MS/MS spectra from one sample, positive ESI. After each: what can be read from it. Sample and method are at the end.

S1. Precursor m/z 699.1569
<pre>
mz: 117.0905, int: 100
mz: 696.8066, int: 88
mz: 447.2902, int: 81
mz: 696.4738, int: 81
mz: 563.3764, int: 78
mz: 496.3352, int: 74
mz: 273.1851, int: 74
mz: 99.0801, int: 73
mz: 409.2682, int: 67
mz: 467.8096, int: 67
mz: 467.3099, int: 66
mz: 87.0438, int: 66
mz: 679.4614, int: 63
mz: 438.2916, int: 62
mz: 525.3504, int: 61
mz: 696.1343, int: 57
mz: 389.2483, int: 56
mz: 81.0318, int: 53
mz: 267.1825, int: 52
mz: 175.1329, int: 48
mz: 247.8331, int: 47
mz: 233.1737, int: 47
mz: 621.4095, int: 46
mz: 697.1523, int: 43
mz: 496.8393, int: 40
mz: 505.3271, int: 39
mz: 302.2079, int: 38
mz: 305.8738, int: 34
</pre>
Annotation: Fragments with one fitting formula: 117.0905 C6H13O2+, 99.0801 C6H11O+, 87.0438 C4H7O2+. tR 10.5 min.

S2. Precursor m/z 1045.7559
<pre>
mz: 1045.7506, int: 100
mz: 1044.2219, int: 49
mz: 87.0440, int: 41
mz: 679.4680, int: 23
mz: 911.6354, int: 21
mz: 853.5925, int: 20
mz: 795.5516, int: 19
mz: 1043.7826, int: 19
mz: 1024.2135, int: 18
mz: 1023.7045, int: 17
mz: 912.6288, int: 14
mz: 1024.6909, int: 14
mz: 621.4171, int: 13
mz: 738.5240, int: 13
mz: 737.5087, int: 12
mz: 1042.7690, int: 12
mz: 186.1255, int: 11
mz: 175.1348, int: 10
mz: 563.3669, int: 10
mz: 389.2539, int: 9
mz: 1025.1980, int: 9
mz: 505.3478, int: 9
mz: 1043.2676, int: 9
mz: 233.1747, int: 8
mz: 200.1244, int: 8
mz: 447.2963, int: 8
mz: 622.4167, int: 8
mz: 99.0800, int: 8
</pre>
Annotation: Fragments with one fitting formula: 99.0800 C6H11O+, 87.0440 C4H7O2+. tR 10.5 min.

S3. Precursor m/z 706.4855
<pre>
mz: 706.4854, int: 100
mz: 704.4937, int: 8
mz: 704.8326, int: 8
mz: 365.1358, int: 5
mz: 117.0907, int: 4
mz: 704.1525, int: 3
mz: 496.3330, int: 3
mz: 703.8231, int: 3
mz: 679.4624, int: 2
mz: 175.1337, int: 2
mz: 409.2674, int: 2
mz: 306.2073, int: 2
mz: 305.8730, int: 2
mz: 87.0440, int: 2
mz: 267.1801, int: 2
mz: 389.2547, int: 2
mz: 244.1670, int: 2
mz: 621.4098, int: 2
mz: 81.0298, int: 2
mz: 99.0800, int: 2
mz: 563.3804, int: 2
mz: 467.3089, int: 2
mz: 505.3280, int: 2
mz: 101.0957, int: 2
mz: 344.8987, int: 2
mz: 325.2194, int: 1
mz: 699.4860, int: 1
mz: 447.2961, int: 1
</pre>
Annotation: Fragments with one fitting formula: 117.0907 C6H13O2+, 101.0957 C6H13O+, 99.0800 C6H11O+, 87.0440 C4H7O2+. tR 10.5 min.

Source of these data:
Organism or sample type: Homo sapiens
Mass spectrometer: maXis
Sample metadata: material: feces
Study: Danone fermentation study
Tags: fecal, fermentation, fermented foods
